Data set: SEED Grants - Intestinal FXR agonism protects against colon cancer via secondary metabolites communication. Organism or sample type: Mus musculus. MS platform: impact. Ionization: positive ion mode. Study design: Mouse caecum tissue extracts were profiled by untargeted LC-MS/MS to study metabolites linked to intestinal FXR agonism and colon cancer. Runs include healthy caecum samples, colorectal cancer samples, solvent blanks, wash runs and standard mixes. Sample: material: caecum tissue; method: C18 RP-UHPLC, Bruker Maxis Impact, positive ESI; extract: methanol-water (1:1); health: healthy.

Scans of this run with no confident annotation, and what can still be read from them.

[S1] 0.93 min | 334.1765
++ 5–25 %	84.0477, 86.0979, 97.0311, 101.0580, 102.0529, 105.0312, 109.0765 [C6H9N2+], 120.0827, 128.0727, 130.0834, 132.0462, 132.0820, 132.1029 [C6H14NO2+], 134.0139, 148.0746, 149.0583 [C7H7N3O+•], 151.0664, 159.0732, 159.0871, 159.1203, 169.0731, 173.0936, 176.0912, 185.0701 [C11H9N2O+ (loss of C6H15NO3)], 187.0877, 197.1278 [C10H17N2O2+ (loss of C7H7NO2)], 203.0796, 204.0693, 225.1225 [C11H17N2O3+ (loss of C6H7NO)], 262.0971, 286.1486
+++ > 25 %	130.0650 [C9H8N+], 157.0768 [C10H9N2+ (loss of C7H15NO4)], 158.0631, 175.0865 [C10H11N2O+ (loss of C7H13NO3)], 221.0934
Interpretation: Tentative composition C17H24N3O4+.
Structure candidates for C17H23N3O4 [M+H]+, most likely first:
- CC(C)CC(NC(=O)C(N)CC1C(=O)Nc2ccccc21)C(=O)O 0.23
- none of these 0.77

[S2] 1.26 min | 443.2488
++ 5–25 %	84.0455, 100.0762 [C5H10NO+], 116.0707 [C5H10NO2+], 138.0938, 146.0738, 153.1410, 154.1254, 167.0803, 174.0815, 182.1318, 183.1139, 196.0638 [C12H8N2O+•], 209.0953 [C15H13O+], 211.1083 [C10H15N2O3+], 212.1079 [C14H14NO+], 215.1386 [C10H19N2O3+], 218.0764 [C7H12N3O5+], 228.1048, 229.1203 [C13H15N3O+•], 244.1268, 245.1166, 247.1085, 253.0344, 261.1502, 282.1749, 287.7910, 300.1932, 327.1529, 329.1902, 346.2061, 364.2069 [C15H30N3O7+ (loss of C5H5N)]
+++ > 25 %	181.1325, 199.1456, 201.1261 [C12H15N3+•], 227.1028 [C10H15N2O4+], 328.1890
Interpretation: Tentative composition C20H35N4O7+.

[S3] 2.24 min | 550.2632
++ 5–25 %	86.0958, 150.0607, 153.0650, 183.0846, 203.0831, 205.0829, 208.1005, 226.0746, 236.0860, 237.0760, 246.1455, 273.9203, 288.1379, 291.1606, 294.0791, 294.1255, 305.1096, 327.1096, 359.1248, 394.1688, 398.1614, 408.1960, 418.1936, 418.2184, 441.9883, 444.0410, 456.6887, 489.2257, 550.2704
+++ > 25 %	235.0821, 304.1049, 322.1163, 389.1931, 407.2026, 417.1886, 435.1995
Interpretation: Small ions: 86.0958 C5H12N+.

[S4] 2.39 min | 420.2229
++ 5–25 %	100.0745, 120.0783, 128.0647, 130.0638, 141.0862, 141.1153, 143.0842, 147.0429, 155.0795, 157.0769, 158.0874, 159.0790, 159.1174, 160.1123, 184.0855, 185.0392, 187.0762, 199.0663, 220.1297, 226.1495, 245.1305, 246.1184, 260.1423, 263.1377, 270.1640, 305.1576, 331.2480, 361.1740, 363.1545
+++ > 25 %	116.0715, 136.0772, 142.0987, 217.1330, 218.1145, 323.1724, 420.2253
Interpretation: Small ions: 160.1123 C11H14N+, 159.1174 C12H15+.

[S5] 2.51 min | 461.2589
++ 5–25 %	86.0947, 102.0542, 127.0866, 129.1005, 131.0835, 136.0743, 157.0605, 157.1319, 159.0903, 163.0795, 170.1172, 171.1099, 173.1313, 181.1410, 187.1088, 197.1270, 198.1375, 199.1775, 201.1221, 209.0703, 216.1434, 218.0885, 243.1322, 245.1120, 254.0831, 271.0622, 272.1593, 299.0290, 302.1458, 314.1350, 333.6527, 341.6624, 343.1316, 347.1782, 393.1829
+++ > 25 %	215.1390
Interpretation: Small ions: 157.0605 C6H9N2O3+, 127.0866 C6H11N2O+.

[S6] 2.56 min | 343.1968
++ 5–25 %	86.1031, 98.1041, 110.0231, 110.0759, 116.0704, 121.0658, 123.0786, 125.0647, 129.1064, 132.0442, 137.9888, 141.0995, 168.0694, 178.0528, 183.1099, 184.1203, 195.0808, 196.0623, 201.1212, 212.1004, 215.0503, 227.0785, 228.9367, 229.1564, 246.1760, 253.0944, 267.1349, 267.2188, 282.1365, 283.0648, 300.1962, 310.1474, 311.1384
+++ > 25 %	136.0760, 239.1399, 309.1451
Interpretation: Tentative composition C15H27N4O5+. The call may need more than this one scan.

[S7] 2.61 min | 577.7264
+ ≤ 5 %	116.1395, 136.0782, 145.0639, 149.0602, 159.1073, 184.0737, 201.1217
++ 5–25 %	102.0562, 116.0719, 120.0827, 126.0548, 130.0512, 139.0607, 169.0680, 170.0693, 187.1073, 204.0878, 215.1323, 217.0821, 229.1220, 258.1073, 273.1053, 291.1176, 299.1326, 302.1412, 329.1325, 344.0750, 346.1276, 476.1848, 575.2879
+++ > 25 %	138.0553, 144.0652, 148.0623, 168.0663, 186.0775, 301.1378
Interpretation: Small ions: 168.0663 C8H10NO3+, 144.0652 C6H10NO3+, 138.0553 C7H8NO2+, 126.0548 C6H8NO2+.

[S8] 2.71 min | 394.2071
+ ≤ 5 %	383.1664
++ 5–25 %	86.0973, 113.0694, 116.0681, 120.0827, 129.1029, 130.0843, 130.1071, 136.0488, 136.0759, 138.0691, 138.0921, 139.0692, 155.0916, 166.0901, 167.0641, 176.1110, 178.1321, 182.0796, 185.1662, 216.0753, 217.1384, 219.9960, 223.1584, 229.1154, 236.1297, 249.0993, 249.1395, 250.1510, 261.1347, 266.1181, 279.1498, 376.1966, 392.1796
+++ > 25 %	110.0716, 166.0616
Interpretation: Small ions: 136.0759 C8H10NO+, 129.1029 C6H13N2O+.

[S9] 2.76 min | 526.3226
++ 5–25 %	87.1005, 110.0725, 116.0708 [C5H10NO2+], 120.0839, 126.0571, 130.0844, 136.0692, 147.1151, 167.0812 [C8H11N2O2+], 167.1231, 183.1486 [C10H19N2O+], 186.0746 [C6H10N4O3+•], 195.1124 [C10H15N2O2+], 195.1489 [C11H19N2O+], 196.1148, 196.1512, 201.1244 [C9H17N2O3+], 202.0854 [C12H12NO2+], 213.1238 [C10H17N2O3+], 213.1589 [C11H21N2O2+], 218.1240 [C7H16N5O3+], 226.1571, 227.0997, 253.1074, 281.1449 [C9H21N4O6+], 299.1625, 310.1041 [C13H16N3O6+], 310.2149 [C18H30O4+•], 315.1673 [C13H23N4O5+], 316.1720, 398.1765, 411.2419, 427.2582, 526.3200 [C25H44N5O7+ (precursor)]
+++ > 25 %	217.1176 [C9H17N2O4+], 314.1707 [C14H24N3O5+]
Interpretation: Tentative composition C25H44N5O7+.

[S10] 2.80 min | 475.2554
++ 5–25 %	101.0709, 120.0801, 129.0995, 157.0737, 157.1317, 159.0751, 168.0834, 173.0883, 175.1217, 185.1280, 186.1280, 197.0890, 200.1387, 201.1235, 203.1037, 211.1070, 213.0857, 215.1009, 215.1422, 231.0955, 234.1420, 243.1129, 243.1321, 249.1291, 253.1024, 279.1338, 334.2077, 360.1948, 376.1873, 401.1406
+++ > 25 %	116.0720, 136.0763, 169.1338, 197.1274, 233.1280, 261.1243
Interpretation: Small ions: 169.1338 C9H17N2O+, 136.0763 C8H10NO+, 101.0709 C4H9N2O+. Possible markers: 136.0763 (tyrosine immonium).

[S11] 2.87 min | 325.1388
++ 5–25 %	91.0570, 95.0454, 110.0673, 120.0808 [C8H10N+], 121.0628, 134.0372, 136.0753 [C8H10NO+ (loss of C7H11NO5)], 137.0693, 137.1069 [C8H13N2+ (loss of C7H8O6)], 146.0719, 147.1127 [C6H15N2O2+ (loss of C9H6O4)], 149.0660, 152.9849, 157.0741, 159.1091, 169.0088, 178.0934, 181.1401, 185.0600 [C12H9O2+ (loss of C3H12N2O4)], 193.0943, 195.0937, 196.9002, 205.0705 [C8H13O6+ (loss of C7H8N2)], 206.0486, 213.1095, 223.0515, 226.0733, 228.0990, 244.1020, 246.0792, 251.1559, 259.1768, 302.1849, 309.1482
+++ > 25 %	208.0605 [C10H10NO4+ (loss of C5H11NO2)], 209.0606 [C14H9O2+ (loss of CH12N2O4)]
Interpretation: Tentative composition C15H21N2O6+.

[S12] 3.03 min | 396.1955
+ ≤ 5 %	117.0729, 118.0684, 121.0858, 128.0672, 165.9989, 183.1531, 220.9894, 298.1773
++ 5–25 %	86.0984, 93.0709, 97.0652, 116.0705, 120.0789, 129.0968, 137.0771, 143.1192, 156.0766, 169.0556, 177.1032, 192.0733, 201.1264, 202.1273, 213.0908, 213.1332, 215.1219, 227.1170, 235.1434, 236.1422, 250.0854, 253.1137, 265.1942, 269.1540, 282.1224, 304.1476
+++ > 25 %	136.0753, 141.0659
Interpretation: Small ions: 156.0766 C6H10N3O2+, 141.0659 C6H9N2O2+, 116.0705 C5H10NO2+, 97.0652 C6H9O+.

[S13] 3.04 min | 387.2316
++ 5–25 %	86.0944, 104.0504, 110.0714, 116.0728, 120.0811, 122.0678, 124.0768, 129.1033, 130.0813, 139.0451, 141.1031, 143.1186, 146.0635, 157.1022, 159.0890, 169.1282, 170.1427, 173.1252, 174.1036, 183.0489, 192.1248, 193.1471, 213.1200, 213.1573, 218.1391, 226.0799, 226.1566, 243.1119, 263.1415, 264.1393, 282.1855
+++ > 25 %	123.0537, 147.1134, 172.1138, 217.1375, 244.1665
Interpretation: Small ions: 143.1186 C7H15N2O+, 120.0811 C8H10N+, 110.0714 C5H8N3+. Possible markers: 120.0811 (phenylalanine immonium).

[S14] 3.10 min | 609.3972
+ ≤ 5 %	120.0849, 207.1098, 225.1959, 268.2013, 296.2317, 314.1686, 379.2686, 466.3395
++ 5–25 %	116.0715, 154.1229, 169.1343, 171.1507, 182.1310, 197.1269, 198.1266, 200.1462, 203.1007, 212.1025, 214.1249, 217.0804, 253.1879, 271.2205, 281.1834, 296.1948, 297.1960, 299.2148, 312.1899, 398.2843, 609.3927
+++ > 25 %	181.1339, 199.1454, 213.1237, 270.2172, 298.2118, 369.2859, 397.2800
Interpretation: Small ions: 169.1343 C9H17N2O+, 154.1229 C9H16NO+.

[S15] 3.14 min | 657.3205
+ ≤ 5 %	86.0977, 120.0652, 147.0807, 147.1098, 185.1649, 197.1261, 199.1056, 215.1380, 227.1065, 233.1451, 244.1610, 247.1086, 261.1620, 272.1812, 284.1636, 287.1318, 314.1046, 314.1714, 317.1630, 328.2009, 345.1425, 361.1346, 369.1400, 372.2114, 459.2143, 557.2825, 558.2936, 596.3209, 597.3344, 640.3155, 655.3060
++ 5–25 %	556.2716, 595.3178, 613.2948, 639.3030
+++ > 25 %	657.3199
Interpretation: Ion formula C30H46N6NaO9+; adduct and structure open. This ion alone may not settle the call.

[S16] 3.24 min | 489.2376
++ 5–25 %	86.0971 [C5H12N+], 104.0546, 116.0730, 136.0779, 140.0701 [C7H10NO2+], 154.1254, 166.0595, 170.0660 [C4H12NO6+], 174.1339, 181.0975 [C9H13N2O2+], 182.0994, 183.1521, 188.0722, 197.1270, 199.1079 [C9H15N2O3+], 201.1253 [C12H15N3+•], 203.0973, 209.0914 [C10H13N2O3+], 213.1291, 217.1346 [C13H17N2O+], 227.0979 [C5H15N4O6+], 229.1102, 233.0971 [C17H13O+], 235.1439 [C13H19N2O2+], 244.1019, 244.1310, 261.0892 [C16H11N3O+•], 263.1425, 264.1308, 268.1122, 270.1143, 340.1321 [C15H22N3O4S+ (loss of C6H15NO3)], 344.1741 [C13H30NO7S+ (loss of C8H7N3)], 445.2401
+++ > 25 %	185.0941 [C11H11N3+•], 229.1545 [C11H21N2O3+]
Interpretation: Tentative composition C21H37N4O7S+.
